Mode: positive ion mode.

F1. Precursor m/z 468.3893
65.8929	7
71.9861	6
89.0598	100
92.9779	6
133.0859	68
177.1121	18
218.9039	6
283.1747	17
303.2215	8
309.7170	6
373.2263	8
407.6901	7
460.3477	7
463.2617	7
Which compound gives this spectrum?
Ion C24H54NO7+, likely [M+NH4]+ of C24H50O7; structure open. Likely class: Organooxygen compounds. A better scan would help confirm this. Retention 588 s.
Annotated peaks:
283.1747 C12H27O7+
Chance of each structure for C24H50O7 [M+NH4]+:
Hexaethylene glycol monododecyl ether, CCCCCCCCCCCCOCCOCCOCCOCCOCCOCCO (12%)
CCCCCCCCCCC(C)OCCOCCOCCOCCOCCOCCO (in silico) (4%)
CCCCCCCC(CCCC)OCCOCCOCCOCCOCCOCCO (4%)
not listed (80%)

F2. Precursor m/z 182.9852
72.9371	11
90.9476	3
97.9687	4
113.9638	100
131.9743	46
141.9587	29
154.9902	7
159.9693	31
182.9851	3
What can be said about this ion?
Reads as inorganic or metal-containing ion. Retention 591 s.

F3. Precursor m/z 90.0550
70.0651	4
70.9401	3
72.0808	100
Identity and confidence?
Best ion formula, uncertain: C3H8NO2+. Much of the strong signal is not assigned to this ion. Retention 593 s.

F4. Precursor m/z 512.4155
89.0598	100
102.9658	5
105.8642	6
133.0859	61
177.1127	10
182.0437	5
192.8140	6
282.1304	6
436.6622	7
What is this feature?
[M+NH4]+ of C26H54O8; a weak lead is Dodecylheptaglycol, CCCCCCCCCCCCOCCOCCOCCOCCOCCOCCOCCO or something close to it. Likely class: Organooxygen compounds. Retention 598 s.
Annotated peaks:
89.0598 C4H9O2+
133.0859 C6H13O3+
177.1127 C8H17O4+
Chance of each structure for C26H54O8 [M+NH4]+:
Dodecylheptaglycol, CCCCCCCCCCCCOCCOCCOCCOCCOCCOCCOCCO (34%)
not listed (66%)

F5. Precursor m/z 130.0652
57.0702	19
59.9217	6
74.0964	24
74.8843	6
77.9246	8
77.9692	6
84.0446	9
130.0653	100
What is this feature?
Best ion formula, uncertain: C9H8N+. Retention 598 s.

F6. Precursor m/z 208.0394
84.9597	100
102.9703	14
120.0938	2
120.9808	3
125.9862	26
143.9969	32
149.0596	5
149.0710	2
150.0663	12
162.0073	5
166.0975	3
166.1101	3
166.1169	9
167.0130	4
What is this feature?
Probably not a sample metabolite as such: calcium adduct ion, CaC7H10N3O2+. Retention 601 s.

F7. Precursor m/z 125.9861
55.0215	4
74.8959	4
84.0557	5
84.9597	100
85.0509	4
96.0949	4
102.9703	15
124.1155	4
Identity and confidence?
Probably not a sample metabolite as such: calcium adduct ion, CaC3H4NO2+. Retention 602 s.

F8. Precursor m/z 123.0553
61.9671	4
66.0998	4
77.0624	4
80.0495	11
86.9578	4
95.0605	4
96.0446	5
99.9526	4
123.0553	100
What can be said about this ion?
Tentatively Nicotinamide, NC(=O)c1cccnc1 (C6H6N2O, [M+H]+). Likely class: Pyridines and derivatives. Retention 604 s.
Annotated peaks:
80.0495 C5H6N+
95.0605 C5H7N2+
96.0446 C5H6NO+
123.0553 precursor
Chance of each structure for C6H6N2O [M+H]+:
Nicotinamide, NC(=O)c1cccnc1 (65%)
Isonicotinamide, NC(=O)c1ccncc1 (9%)
not listed (26%)

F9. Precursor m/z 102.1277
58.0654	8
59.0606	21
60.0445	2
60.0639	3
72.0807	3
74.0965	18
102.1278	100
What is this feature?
Composition C6H16N+; not identified further. Likely class: Organonitrogen compounds. Retention 604 s.
Annotated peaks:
58.0654 C3H8N+
72.0807 C4H10N+
74.0965 C4H12N+
102.1278 precursor

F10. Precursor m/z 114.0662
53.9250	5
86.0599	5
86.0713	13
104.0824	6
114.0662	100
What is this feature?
Ion C4H8N3O+, likely [M+H]+ of C4H7N3O; structure open. Retention 607 s.

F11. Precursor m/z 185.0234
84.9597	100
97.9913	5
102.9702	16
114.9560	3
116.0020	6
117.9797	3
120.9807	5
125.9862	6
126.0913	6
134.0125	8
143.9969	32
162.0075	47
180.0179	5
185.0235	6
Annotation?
Probably not a sample metabolite as such: calcium adduct ion, CaC5H9N2O3+. Retention 608 s.

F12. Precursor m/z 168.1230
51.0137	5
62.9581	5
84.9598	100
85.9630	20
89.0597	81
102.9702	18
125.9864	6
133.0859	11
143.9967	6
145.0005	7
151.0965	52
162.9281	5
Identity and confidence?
Composition C6H18NO4+; not identified further. Likely class: Organooxygen compounds. Retention 608 s.
Annotated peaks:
89.0597 C4H9O2+
133.0859 C6H13O3+
151.0965 C6H15O4+

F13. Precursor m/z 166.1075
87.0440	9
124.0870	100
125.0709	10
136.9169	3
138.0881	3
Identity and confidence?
By mass alone: 124.0870 C6H10N3+. Retention 609 s.

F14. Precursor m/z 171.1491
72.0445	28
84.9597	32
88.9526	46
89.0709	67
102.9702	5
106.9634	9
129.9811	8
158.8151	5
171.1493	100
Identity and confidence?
Ion C9H19N2O+, likely [M+H]+ of C9H18N2O; structure open. Retention 612 s.
Annotated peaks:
72.0445 C3H6NO+
89.0709 C3H9N2O+
171.1493 precursor
Chance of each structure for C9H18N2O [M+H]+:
3-Cyclohexyl-1,1-dimethylurea, CN(C)C(=O)NC1CCCCC1 (25%)
not listed (75%)

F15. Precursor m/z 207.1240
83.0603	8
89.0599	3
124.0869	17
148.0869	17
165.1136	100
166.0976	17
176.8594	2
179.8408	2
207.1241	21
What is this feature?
Ion C10H15N4O+, likely [M+H]+ of C10H14N4O; structure open. Retention 612 s.
Annotated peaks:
83.0603 C4H7N2+
124.0869 C6H10N3+
148.0869 C8H10N3+
165.1136 C8H13N4+
166.0976 C8H12N3O+
207.1241 precursor

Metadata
Organism or sample type: Komagataella phaffii
Mass spectrometer: Q Exactive HF
Carbon isotope: 12C (unlabelled)
Method: HILIC BEH Amide, positive mode, ddMS2, Q Exactive HF
Study: Komagataella phaffii metabolites BEH Amide 10mM HCOONH4 15min
Keywords: yeast, HILIC, metabolites
